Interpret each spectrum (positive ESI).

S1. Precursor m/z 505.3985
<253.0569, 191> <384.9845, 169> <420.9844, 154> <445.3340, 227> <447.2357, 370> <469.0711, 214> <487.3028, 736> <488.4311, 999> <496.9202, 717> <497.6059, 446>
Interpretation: Tentative composition C30H53N2O4+. A better scan would help confirm this. Some main peaks are unassigned, so the spectrum may be mixed. Observed at 22.6 min.

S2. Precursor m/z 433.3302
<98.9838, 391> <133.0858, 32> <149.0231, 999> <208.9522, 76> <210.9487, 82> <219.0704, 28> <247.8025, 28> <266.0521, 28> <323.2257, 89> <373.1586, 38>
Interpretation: Tentative composition C27H45O4+. Estimated probability 0.58. Observed at 21.0 min.
Assigned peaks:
m/z 149.0231 C8H5O3+
Possible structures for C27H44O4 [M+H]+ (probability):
16% 2-O-decyl 1-O-nonyl benzene-1,2-dicarboxylate, CCCCCCCCCCOC(=O)c1ccccc1C(=O)OCCCCCCCCC
84% not listed

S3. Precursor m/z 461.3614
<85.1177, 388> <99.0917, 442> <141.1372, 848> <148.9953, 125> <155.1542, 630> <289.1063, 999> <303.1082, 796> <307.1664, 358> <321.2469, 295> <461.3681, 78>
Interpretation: The ion is C29H49O4+. A better scan would help confirm this. Some main peaks are unassigned, so the spectrum may be mixed. Observed at 21.8 min.

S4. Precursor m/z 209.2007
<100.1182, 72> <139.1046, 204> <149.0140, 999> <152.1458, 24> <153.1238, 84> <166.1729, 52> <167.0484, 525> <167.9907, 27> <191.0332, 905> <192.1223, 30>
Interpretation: The ion is C13H25N2+. A better scan would help confirm this. Some main peaks are unassigned, so the spectrum may be mixed. Observed at 21.7 min.

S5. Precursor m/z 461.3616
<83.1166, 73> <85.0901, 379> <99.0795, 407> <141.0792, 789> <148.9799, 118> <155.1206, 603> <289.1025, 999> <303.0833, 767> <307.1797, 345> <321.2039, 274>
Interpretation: The ion is C29H49O4+. A better scan would help confirm this. Some main peaks are unassigned, so the spectrum may be mixed. Observed at 20.3 min.

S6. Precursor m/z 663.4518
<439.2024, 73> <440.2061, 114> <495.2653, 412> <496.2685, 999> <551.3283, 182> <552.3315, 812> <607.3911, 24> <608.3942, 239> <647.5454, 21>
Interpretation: Tentatively Tris(2,4-di-tert-butylphenyl)phosphate, CC(C)(C)c1ccc(OP(=O)(Oc2ccc(C(C)(C)C)cc2C(C)(C)C)Oc2ccc(C(C)(C)C)cc2C(C)(C)C)c(C(C)(C)C)c1 (C42H63O4P, [M+H]+). Class: Organic phosphoric acids and derivatives. Estimated probability 0.69. Observed at 21.2 min.
Assigned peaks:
m/z 439.2024 C26H32O4P+
m/z 495.2653 C30H40O4P+
m/z 551.3283 C34H48O4P+
Possible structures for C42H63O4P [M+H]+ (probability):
69% Tris(2,4-di-tert-butylphenyl)phosphate, CC(C)(C)c1ccc(OP(=O)(Oc2ccc(C(C)(C)C)cc2C(C)(C)C)Oc2ccc(C(C)(C)C)cc2C(C)(C)C)c(C(C)(C)C)c1
31% not listed

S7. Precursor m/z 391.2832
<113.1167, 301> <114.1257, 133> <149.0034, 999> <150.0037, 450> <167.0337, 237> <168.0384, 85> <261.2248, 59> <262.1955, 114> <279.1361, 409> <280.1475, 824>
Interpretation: Tentative composition C24H39O4+. A better scan would help confirm this. Some main peaks are unassigned, so the spectrum may be mixed. Observed at 22.0 min.

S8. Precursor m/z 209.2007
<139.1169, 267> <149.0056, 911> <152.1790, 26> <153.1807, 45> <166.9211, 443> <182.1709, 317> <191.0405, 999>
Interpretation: The ion is C13H25N2+. A better scan would help confirm this. Some main peaks are unassigned, so the spectrum may be mixed. Observed at 22.1 min.

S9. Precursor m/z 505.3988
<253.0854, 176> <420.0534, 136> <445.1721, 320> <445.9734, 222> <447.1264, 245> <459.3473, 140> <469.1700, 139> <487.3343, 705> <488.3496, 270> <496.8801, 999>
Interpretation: Tentative composition C30H53N2O4+. A better scan would help confirm this. Some main peaks are unassigned, so the spectrum may be mixed. Observed at 21.4 min.

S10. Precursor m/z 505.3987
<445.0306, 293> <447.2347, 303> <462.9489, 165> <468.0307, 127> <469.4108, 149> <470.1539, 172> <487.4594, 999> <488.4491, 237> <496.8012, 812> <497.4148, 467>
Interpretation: Tentative composition C30H53N2O4+. A better scan would help confirm this. Some main peaks are unassigned, so the spectrum may be mixed. Observed at 22.2 min.

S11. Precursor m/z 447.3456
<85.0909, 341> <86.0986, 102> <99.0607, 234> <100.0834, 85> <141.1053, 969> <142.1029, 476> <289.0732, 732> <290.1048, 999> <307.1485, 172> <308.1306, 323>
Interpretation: Tentative composition C28H47O4+. A better scan would help confirm this. Some main peaks are unassigned, so the spectrum may be mixed. Observed at 22.2 min.

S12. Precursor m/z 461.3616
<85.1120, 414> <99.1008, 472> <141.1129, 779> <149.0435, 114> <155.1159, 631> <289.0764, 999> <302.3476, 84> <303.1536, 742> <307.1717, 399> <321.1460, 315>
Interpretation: The ion is C29H49O4+. A better scan would help confirm this. Some main peaks are unassigned, so the spectrum may be mixed. Observed at 21.4 min.

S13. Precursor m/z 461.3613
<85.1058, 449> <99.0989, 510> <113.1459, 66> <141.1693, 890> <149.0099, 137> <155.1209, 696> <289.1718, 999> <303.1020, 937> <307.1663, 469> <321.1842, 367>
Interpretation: Tentative composition C29H49O4+. A better scan would help confirm this. Some main peaks are unassigned, so the spectrum may be mixed. Observed at 21.1 min.

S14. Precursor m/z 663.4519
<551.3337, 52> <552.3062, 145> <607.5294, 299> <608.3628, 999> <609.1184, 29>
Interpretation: The ion is C42H64O4P+. A better scan would help confirm this. Some main peaks are unassigned, so the spectrum may be mixed. Observed at 21.1 min.

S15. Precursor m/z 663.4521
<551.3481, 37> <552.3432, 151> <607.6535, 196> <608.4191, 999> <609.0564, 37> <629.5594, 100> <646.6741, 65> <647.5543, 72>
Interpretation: The ion is C42H64O4P+. A better scan would help confirm this. Observed at 21.4 min.

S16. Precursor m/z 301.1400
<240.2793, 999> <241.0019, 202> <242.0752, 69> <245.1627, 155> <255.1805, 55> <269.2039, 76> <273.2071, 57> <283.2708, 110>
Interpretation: The ion is C16H22NaO4+. This ion alone may not settle the call. Observed at 20.4 min.

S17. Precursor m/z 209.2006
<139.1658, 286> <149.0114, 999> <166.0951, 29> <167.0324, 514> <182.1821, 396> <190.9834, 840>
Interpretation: The ion is C13H25N2+. A better scan would help confirm this. Some main peaks are unassigned, so the spectrum may be mixed. Observed at 22.5 min.

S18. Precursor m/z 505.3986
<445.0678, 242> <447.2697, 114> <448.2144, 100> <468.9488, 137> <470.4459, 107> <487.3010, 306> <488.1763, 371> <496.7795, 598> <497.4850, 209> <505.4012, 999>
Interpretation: Tentative composition C30H53N2O4+. A better scan would help confirm this. Some main peaks are unassigned, so the spectrum may be mixed. Observed at 21.7 min.

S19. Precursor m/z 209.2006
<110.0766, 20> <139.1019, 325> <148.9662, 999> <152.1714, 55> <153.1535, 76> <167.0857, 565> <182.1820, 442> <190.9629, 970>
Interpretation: The ion is C13H25N2+. A better scan would help confirm this. Some main peaks are unassigned, so the spectrum may be mixed. Observed at 22.6 min.

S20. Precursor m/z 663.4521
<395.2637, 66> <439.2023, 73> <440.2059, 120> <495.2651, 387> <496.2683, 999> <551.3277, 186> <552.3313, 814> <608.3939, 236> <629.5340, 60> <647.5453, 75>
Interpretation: Tentatively Tris(2,4-di-tert-butylphenyl)phosphate, CC(C)(C)c1ccc(OP(=O)(Oc2ccc(C(C)(C)C)cc2C(C)(C)C)Oc2ccc(C(C)(C)C)cc2C(C)(C)C)c(C(C)(C)C)c1 (C42H63O4P, [M+H]+). Observed at 21.4 min.

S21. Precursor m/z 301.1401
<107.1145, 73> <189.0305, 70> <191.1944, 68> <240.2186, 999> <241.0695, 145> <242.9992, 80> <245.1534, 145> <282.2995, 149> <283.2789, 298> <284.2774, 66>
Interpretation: Tentative composition C16H22NaO4+. A better scan would help confirm this. Observed at 21.3 min.

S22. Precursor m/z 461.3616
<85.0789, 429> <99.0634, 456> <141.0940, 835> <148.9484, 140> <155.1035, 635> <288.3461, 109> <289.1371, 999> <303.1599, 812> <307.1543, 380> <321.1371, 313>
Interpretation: The ion is C29H49O4+. A better scan would help confirm this. Some main peaks are unassigned, so the spectrum may be mixed. Observed at 20.7 min.

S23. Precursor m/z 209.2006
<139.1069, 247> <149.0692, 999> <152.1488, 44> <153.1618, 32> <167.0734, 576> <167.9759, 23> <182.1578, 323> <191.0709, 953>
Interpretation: The ion is C13H25N2+. A better scan would help confirm this. Some main peaks are unassigned, so the spectrum may be mixed. Observed at 21.3 min.

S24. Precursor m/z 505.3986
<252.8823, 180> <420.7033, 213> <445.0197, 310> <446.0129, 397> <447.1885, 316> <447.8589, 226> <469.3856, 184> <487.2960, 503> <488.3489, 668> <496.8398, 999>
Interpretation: Tentative composition C30H53N2O4+. A better scan would help confirm this. Some main peaks are unassigned, so the spectrum may be mixed. Observed at 21.5 min.

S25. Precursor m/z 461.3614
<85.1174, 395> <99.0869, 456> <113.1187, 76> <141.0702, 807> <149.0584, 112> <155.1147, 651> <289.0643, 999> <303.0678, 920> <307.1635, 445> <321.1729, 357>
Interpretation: The ion is C29H49O4+. A better scan would help confirm this. Some main peaks are unassigned, so the spectrum may be mixed. Observed at 20.9 min.

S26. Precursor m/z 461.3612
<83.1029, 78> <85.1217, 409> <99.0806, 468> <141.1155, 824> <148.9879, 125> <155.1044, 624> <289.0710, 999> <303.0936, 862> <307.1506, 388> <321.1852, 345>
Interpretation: The ion is C29H49O4+. A better scan would help confirm this. Some main peaks are unassigned, so the spectrum may be mixed. Observed at 22.2 min.

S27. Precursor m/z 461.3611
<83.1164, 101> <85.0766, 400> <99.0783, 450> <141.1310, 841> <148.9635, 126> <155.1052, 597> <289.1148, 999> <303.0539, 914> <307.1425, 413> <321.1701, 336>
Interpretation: Tentative composition C29H49O4+. A better scan would help confirm this. Some main peaks are unassigned, so the spectrum may be mixed. Observed at 22.5 min.

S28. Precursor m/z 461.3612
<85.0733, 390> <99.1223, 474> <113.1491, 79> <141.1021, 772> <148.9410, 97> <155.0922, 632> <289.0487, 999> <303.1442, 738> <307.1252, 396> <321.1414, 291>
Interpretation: Tentative composition C29H49O4+. A better scan would help confirm this. Some main peaks are unassigned, so the spectrum may be mixed. Observed at 22.7 min.

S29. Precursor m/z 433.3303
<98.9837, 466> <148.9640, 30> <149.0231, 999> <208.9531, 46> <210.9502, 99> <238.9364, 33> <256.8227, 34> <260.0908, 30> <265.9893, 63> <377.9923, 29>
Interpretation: Tentative composition C27H45O4+. Estimated probability 0.58. Observed at 20.4 min.
Assigned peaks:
m/z 149.0231 C8H5O3+
Possible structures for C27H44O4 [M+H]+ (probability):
16% 2-O-decyl 1-O-nonyl benzene-1,2-dicarboxylate, CCCCCCCCCCOC(=O)c1ccccc1C(=O)OCCCCCCCCC
84% not listed

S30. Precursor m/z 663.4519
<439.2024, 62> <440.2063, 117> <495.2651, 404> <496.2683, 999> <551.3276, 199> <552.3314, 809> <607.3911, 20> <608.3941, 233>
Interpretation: Tentatively Tris(2,4-di-tert-butylphenyl)phosphate, CC(C)(C)c1ccc(OP(=O)(Oc2ccc(C(C)(C)C)cc2C(C)(C)C)Oc2ccc(C(C)(C)C)cc2C(C)(C)C)c(C(C)(C)C)c1 (C42H63O4P, [M+H]+). Class: Organic phosphoric acids and derivatives. Estimated probability 0.69. Observed at 21.1 min.
Assigned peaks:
m/z 439.2024 C26H32O4P+
m/z 495.2651 C30H40O4P+
m/z 551.3276 C34H48O4P+
Possible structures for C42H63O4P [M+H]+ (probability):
69% Tris(2,4-di-tert-butylphenyl)phosphate, CC(C)(C)c1ccc(OP(=O)(Oc2ccc(C(C)(C)C)cc2C(C)(C)C)Oc2ccc(C(C)(C)C)cc2C(C)(C)C)c(C(C)(C)C)c1
31% not listed

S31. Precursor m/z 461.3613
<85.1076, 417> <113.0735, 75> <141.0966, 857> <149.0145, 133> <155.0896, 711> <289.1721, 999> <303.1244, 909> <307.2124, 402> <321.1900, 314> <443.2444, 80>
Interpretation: Tentative composition C29H49O4+. A better scan would help confirm this. Some main peaks are unassigned, so the spectrum may be mixed. Observed at 22.0 min.

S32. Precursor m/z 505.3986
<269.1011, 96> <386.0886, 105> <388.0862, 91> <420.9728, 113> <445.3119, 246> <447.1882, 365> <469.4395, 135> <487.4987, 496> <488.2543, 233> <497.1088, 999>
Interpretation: Tentative composition C30H53N2O4+. A better scan would help confirm this. Some main peaks are unassigned, so the spectrum may be mixed. Observed at 22.1 min.

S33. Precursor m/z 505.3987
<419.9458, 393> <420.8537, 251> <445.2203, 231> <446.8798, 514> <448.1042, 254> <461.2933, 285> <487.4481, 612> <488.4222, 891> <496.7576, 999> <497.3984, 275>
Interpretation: Tentative composition C30H53N2O4+. A better scan would help confirm this. Some main peaks are unassigned, so the spectrum may be mixed. Observed at 20.6 min.

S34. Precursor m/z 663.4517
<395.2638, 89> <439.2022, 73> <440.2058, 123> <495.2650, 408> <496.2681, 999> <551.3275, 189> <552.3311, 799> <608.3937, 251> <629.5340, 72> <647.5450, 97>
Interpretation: Tentatively Tris(2,4-di-tert-butylphenyl)phosphate, CC(C)(C)c1ccc(OP(=O)(Oc2ccc(C(C)(C)C)cc2C(C)(C)C)Oc2ccc(C(C)(C)C)cc2C(C)(C)C)c(C(C)(C)C)c1 (C42H63O4P, [M+H]+). Observed at 21.6 min.

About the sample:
Acquired on: LTQ Velos ETD
Run type: blank
Method: lipidomics LC-MS/MS positive mode
Project: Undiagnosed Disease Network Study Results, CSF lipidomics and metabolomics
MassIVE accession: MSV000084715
